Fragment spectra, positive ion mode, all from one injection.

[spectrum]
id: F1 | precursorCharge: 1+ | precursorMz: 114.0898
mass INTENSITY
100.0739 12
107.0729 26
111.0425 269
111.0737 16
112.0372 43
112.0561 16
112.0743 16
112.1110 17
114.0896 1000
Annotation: Ion formula probably C6H12NO+. Possibly formed in the source. Retention 1063 s. CE 7.

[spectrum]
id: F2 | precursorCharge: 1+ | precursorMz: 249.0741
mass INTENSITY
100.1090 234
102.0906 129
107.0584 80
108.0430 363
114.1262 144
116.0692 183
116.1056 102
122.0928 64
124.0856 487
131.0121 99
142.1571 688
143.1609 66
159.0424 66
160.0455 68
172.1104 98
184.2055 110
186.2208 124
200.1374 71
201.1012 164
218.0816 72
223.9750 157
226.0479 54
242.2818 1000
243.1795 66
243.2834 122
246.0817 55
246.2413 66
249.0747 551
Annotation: Small ions: 124.0856 C6H10N3+, 116.0692 C5H10NO2+. No formula scored well. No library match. Retention 1063 s. CE 17.

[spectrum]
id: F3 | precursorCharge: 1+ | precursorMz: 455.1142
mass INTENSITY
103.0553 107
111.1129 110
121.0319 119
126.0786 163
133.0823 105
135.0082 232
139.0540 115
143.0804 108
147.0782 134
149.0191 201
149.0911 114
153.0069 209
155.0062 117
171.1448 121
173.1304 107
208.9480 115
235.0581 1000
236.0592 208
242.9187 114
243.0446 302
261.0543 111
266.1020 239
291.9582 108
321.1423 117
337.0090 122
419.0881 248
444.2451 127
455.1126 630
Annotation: Small ions: 173.1304 C13H17+, 143.0804 C6H11N2O2+, 139.0540 C11H7+. No formula scored well. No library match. Retention 1063 s. CE 34.

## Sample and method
Sample origin: Homo sapiens
Mass spectrometer: Agilent 6550 QTOF
Method: HILIC positive mode
Material: follicular fluid
Sample: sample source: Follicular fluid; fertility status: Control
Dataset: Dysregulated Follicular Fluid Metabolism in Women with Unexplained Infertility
